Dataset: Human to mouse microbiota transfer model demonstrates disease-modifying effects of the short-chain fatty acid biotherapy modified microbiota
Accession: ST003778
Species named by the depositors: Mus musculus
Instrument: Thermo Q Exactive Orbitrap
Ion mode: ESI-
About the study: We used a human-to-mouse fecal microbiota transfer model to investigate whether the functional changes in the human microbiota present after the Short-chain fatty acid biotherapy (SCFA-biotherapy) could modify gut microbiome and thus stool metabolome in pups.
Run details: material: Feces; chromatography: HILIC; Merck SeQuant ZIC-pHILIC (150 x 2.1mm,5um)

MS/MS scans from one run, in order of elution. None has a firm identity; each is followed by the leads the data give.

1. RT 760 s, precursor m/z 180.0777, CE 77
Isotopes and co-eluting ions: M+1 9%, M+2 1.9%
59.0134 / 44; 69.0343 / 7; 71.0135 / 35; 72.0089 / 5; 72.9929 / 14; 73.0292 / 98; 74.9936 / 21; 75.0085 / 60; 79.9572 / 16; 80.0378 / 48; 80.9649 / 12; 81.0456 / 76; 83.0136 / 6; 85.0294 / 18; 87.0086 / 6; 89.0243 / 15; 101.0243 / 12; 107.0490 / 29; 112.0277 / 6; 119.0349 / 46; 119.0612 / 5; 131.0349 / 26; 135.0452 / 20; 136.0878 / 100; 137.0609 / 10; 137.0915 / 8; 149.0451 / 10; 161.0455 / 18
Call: C8H10N3O2-; most likely C8H11N3O2 as [M-H]-. No structure assigned.
Annotated peaks: 59.0134 C2H3O2- | 69.0343 C4H5O- | 71.0135 C3H3O2- | 72.0089 C2H2NO2- | 73.0292 C3H5O2- | 80.0378 C4H4N2-• | 81.0456 C4H5N2- (loss of C4H5NO2) | 83.0136 C4H3O2- (loss of C4H7N3) | 85.0294 C4H5O2- (loss of C4H5N3) | 107.0490 C5H5N3-• | 119.0612 C7H7N2- (loss of CH3NO2) | 136.0878 C7H10N3- (loss of CO2)

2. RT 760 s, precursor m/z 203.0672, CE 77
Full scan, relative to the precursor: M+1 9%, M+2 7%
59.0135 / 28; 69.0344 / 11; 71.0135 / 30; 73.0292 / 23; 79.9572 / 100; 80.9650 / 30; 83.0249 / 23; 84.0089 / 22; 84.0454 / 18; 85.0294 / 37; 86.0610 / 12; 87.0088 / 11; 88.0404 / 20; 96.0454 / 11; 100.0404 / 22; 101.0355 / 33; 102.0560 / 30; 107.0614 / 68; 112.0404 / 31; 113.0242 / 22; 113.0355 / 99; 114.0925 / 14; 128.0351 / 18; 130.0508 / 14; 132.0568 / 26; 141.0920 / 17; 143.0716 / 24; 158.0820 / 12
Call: Ion formula probably C7H11N2O5-.
Annotated peaks: 59.0135 C2H3O2- | 69.0344 C4H5O- | 71.0135 C3H3O2- | 73.0292 C3H5O2- | 83.0249 C3H3N2O- | 84.0089 C3H2NO2- | 84.0454 C4H6NO- | 85.0294 C4H5O2- | 86.0610 C4H8NO- | 87.0088 C3H3O3- | 88.0404 C3H6NO2- | 96.0454 C5H6NO- | 100.0404 C4H6NO2- | 101.0355 C3H5N2O2- | 102.0560 C4H8NO2- | 107.0614 C6H7N2- (loss of CH4O5) | 112.0404 C5H6NO2- (loss of C2H5NO3) | 113.0242 C5H5O3- (loss of C2H6N2O2) | 113.0355 C4H5N2O2- (loss of C3H6O3) | 128.0351 C5H6NO3- (loss of C2H5NO2) | 130.0508 C5H8NO3- (loss of C2H3NO2)
Candidates for C7H12N2O5 [M-H]-, with the chance of each: Trehalamine, N=C1NC2C(O1)C(O)C(O)C2(O)CO, p=0.18 | O=C1NCC2C(O)C(O)C(O)C(O)N12, p=0.08 | O=C1NCC2(N1)OC(CO)C(O)C2O, p=0.06 | none of these, p=0.68

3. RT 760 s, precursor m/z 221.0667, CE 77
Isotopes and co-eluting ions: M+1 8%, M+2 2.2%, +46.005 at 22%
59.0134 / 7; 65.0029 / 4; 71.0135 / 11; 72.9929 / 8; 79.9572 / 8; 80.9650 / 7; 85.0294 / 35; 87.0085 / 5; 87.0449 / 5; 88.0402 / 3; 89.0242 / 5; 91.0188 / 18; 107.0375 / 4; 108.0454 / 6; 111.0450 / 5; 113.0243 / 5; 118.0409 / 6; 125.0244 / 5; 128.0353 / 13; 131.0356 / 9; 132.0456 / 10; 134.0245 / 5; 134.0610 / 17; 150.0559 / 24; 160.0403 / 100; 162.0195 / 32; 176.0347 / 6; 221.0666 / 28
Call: C8H13O7-; most likely C8H14O7 as [M-H]-. No structure assigned. Much of the strong signal is not assigned to this ion.

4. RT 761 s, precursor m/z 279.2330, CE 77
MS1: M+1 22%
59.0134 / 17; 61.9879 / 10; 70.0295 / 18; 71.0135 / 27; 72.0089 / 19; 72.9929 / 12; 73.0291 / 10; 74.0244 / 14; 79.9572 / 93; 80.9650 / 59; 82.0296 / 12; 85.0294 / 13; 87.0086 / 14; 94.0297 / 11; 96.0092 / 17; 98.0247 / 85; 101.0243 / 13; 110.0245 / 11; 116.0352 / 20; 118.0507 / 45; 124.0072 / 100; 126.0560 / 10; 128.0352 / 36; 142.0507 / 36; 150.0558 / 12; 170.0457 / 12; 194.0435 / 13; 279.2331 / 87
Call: C18H31O2-; most likely C18H32O2 as [M-H]-. No structure assigned. Much of the strong signal is not assigned to this ion.

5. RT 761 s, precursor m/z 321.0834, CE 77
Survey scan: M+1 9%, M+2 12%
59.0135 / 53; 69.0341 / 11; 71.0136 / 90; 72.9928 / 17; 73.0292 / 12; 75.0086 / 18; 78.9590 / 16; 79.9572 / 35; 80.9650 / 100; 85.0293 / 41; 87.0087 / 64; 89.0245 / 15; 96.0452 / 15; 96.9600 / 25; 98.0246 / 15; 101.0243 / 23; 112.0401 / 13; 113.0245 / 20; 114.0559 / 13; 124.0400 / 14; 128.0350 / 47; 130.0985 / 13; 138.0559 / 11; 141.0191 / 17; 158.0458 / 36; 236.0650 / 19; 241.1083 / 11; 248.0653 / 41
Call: Precursor loses C6H12O6 to 141.0191. Low-mass fragments fit 158.0458 C6H8NO4-, 141.0191 C6H5O4-, 138.0559 C7H8NO2-, 130.0985 C5H12N3O-, 128.0350 C5H6NO3-, 124.0400 C6H6NO2-, 114.0559 C5H8NO2-, 113.0245 C5H5O3-, 112.0401 C5H6NO2-, 101.0243 C4H5O3-, 98.0246 C4H4NO2-, 96.0452 C5H6NO-, 89.0245 C3H5O3-, 87.0087 C3H3O3-, 85.0293 C4H5O2-, 75.0086 C2H3O3-, 73.0292 C3H5O2-, 72.9928 C2HO3-, 71.0136 C3H3O2-, 59.0135 C2H3O2-.

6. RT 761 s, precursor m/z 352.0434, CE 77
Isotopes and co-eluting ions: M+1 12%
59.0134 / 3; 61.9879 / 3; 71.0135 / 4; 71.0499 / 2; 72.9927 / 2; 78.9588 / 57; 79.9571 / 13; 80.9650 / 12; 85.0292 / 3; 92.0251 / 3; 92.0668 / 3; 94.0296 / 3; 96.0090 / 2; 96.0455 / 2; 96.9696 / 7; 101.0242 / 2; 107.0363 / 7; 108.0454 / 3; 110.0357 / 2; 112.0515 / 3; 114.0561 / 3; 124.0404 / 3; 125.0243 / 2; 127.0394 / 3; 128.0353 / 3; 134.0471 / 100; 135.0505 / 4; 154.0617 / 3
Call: [M+Na-2H]- of C10H14N5O6P; probably Deoxyadenosine monophosphate, Nc1ncnc2c1ncn2C1CC(O)C(COP(=O)(O)O)O1 or a near isomer. Class: Purine nucleotides. This ion alone may not settle the call.
Annotated peaks: 71.0135 C3H3O2- | 78.9588 O3P- | 96.9696 H2O4P- | 107.0363 C4H3N4-

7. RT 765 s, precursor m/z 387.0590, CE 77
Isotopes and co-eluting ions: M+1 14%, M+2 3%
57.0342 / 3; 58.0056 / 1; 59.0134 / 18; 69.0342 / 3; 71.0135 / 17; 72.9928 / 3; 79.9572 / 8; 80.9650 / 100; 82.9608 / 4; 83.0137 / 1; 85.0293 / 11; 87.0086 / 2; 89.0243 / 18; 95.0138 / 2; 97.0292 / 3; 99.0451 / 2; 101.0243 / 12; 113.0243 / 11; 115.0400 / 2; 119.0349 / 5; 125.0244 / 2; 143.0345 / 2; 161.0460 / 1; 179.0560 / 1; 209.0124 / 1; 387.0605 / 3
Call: C12H19O12S-; most likely C12H20O12S as [M-H]-. No structure assigned.
Annotated peaks: 59.0134 C2H3O2- | 71.0135 C3H3O2- | 80.9650 HO3S- | 85.0293 C4H5O2- | 89.0243 C3H5O3- | 101.0243 C4H5O3- | 113.0243 C5H5O3- | 119.0349 C4H7O4- | 387.0605 C12H19O12S- precursor

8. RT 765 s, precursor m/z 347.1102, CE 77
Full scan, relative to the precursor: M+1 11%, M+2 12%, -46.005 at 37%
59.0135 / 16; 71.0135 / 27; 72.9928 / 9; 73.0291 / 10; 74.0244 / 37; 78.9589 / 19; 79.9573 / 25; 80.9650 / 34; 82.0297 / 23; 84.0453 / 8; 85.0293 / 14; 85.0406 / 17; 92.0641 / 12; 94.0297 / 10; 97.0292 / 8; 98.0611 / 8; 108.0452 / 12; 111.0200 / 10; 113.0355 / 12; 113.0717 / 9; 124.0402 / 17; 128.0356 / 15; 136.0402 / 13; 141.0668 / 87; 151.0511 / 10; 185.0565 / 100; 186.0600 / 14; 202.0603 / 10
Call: Precursor loses C6H10O5 to 185.0565. Low-mass fragments fit 141.0668 C6H9N2O2-, 128.0356 C5H6NO3-, 124.0402 C6H6NO2-, 113.0717 C5H9N2O-, 113.0355 C4H5N2O2-, 111.0200 C4H3N2O2-, 108.0452 C6H6NO-, 98.0611 C5H8NO-, 97.0292 C5H5O2-, 94.0297 C5H4NO-, 85.0406 C3H5N2O-, 85.0293 C4H5O2-, 84.0453 C4H6NO-, 82.0297 C4H4NO-, 74.0244 C2H4NO2-, 73.0291 C3H5O2-, 72.9928 C2HO3-, 71.0135 C3H3O2-, 59.0135 C2H3O2-. Ranked ion formulas (unconfirmed): C14H23N2O4S2-, score 0.41.
